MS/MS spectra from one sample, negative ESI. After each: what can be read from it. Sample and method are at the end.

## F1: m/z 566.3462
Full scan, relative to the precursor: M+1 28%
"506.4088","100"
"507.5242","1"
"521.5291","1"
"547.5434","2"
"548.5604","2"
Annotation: Ion formula probably C27H53NO9P-. A better scan would help confirm this. Much of the strong signal is not assigned to this ion. Eluted at 89.2 min. Collision energy 35.

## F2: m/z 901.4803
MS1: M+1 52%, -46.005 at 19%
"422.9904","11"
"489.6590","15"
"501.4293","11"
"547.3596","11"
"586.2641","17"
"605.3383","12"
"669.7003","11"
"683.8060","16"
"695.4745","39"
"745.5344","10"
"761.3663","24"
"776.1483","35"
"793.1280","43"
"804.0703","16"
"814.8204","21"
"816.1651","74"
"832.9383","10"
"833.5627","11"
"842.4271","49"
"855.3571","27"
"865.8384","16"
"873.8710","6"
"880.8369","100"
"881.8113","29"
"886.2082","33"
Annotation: Ion formula probably C45H73O18-. Much of the strong signal is not assigned to this ion. Eluted at 89.7 min. Collision energy 35.

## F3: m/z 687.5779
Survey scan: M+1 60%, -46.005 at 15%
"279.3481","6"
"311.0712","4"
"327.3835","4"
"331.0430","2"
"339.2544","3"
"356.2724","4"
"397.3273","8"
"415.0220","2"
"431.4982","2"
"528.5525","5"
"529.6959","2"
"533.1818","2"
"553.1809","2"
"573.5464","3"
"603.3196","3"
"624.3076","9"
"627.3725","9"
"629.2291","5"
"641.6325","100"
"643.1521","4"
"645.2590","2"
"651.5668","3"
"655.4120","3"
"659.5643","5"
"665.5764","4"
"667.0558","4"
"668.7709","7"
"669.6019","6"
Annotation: Ion formula probably C40H79O8-. Much of the strong signal is not assigned to this ion. Eluted at 90.3 min. Collision energy 35.

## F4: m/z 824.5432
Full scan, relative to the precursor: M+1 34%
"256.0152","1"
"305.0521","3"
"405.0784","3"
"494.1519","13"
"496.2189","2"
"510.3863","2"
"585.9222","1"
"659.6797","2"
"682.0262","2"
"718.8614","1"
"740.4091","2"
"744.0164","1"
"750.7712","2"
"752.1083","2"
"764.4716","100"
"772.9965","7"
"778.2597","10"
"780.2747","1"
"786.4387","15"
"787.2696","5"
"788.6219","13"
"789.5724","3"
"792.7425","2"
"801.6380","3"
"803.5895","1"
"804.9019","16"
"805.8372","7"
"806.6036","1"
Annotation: Ion formula probably C45H79NO10P-. A better scan would help confirm this. Much of the strong signal is not assigned to this ion. Eluted at 91.5 min. Collision energy 35.

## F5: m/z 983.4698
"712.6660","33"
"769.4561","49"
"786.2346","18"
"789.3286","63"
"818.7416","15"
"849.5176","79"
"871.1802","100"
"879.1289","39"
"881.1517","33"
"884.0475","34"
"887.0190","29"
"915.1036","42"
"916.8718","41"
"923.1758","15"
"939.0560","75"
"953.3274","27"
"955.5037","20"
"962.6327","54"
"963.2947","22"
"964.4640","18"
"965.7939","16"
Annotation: Ion formula probably C47H75F3O16P-. Another ion of the same compound would help confirm this. Much of the strong signal is not assigned to this ion. Eluted at 92.0 min. Collision energy 35.

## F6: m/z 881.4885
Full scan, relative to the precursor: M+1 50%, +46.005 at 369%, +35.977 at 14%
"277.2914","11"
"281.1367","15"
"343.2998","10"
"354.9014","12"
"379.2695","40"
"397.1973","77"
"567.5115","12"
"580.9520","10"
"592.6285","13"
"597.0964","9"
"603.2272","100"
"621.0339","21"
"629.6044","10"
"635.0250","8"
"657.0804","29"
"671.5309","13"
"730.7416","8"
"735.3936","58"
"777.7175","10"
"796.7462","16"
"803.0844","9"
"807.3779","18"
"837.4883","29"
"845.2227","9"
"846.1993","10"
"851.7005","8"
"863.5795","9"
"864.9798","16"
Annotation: Ion formula probably C46H73O16-. Another ion of the same compound would help confirm this. (p = 0.72). Eluted at 93.2 min. Collision energy 35.
Peak formulas, by exact mass: 277.2914: C20H37-; 343.2998: C24H39O-; 379.2695: C19H39O7-; 397.1973: C31H25-; 603.2272: C27H39O15-; 735.3936: C39H59O13-

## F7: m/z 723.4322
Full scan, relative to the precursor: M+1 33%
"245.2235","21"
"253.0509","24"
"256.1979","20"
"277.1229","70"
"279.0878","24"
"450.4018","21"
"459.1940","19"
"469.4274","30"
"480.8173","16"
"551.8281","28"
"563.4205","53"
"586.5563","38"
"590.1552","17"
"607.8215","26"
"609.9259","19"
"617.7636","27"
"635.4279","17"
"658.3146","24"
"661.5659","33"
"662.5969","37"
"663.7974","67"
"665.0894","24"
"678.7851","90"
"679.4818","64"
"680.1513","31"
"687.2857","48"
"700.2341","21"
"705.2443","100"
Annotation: Ion formula probably C39H63O12-. Much of the strong signal is not assigned to this ion. Eluted at 93.8 min. Collision energy 35.

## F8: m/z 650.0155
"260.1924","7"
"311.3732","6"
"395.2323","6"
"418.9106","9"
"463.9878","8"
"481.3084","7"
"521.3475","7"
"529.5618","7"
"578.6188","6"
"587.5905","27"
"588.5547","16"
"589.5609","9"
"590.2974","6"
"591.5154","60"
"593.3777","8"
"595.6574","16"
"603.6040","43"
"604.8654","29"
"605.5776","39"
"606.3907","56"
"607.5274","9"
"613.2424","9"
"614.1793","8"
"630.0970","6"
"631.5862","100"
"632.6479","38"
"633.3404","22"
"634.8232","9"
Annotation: Likely inorganic or metal-containing ion. (p = 0.65) The spectrum may be mixed. Eluted at 98.8 min. Collision energy 35.

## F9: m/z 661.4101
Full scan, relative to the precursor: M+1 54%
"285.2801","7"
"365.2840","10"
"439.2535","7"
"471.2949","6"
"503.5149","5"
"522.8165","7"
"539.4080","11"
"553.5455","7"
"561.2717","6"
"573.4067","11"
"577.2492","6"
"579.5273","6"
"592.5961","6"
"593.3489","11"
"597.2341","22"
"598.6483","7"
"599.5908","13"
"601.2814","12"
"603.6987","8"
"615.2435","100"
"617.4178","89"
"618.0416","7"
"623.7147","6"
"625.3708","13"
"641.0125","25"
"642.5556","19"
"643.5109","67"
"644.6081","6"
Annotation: Ion formula probably C41H57O7-. Much of the strong signal is not assigned to this ion. Eluted at 100.2 min. Collision energy 35.

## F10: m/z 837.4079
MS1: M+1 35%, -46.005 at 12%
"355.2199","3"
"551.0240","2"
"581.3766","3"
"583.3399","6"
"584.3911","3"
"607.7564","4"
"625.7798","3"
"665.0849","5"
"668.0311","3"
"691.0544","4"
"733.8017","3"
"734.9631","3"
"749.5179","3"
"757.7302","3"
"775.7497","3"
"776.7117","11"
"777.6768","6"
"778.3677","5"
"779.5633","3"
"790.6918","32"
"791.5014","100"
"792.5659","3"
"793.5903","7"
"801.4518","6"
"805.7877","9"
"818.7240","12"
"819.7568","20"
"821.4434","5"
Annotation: Ion formula probably C47H57N4O10-. Much of the strong signal is not assigned to this ion. Eluted at 100.7 min. Collision energy 35.

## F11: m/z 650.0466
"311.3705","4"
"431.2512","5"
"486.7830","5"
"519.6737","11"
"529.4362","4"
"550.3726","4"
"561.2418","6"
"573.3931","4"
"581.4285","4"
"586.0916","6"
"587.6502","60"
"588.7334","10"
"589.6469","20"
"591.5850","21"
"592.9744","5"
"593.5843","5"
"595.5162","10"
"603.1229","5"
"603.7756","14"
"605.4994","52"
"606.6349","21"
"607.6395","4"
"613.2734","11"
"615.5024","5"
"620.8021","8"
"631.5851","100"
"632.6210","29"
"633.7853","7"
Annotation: Likely inorganic or metal-containing ion. (p = 0.65) The spectrum may be mixed. Eluted at 100.9 min. Collision energy 35.

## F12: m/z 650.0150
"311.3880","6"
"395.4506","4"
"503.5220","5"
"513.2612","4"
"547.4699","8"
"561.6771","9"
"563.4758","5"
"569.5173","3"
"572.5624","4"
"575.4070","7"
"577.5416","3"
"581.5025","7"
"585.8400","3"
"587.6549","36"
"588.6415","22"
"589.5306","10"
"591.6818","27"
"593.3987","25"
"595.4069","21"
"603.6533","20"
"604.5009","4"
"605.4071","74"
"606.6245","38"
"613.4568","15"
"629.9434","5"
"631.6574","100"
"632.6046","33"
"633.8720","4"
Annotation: Likely inorganic or metal-containing ion. (p = 0.65) The spectrum may be mixed. Eluted at 100.9 min. Collision energy 35.

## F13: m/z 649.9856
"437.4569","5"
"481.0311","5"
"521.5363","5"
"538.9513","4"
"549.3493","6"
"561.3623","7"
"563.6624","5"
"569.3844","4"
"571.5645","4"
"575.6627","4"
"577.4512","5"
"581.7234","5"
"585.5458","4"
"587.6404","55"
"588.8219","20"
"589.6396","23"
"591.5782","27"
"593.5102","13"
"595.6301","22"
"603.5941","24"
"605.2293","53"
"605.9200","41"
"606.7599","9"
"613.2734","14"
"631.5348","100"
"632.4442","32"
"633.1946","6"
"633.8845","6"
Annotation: Likely inorganic or metal-containing ion. (p = 0.65) The spectrum may be mixed. Eluted at 101.3 min. Collision energy 35.

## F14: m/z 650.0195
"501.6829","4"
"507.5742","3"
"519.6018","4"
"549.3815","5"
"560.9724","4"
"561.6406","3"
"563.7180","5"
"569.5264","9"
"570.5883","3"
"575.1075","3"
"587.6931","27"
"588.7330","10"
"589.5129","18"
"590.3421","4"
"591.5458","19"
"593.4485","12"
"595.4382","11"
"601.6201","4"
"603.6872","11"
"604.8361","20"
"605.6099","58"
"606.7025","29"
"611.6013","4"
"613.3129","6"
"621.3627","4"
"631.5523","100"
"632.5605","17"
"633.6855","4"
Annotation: Likely inorganic or metal-containing ion. (p = 0.65). Eluted at 101.3 min. Collision energy 35.

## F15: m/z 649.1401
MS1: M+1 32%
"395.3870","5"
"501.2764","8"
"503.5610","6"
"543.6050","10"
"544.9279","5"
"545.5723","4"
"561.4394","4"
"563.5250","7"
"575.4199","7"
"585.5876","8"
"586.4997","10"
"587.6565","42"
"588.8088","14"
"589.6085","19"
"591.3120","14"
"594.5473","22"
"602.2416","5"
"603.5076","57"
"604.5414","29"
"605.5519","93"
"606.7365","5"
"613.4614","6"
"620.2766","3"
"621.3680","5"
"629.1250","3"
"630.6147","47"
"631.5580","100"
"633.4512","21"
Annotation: Likely inorganic or metal-containing ion. (p = 0.65). Eluted at 101.9 min. Collision energy 35.

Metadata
Listed for the study as a whole: Petroselinum crispum, blank sample
Mass spectrometer: LTQ-FT (Thermo Fisher Scientific)
Sample metadata: treatment: greenhouse grown; cultivar: Paramount; organism: Petroselinum crispum
Project: LC-MS analysis of parsley
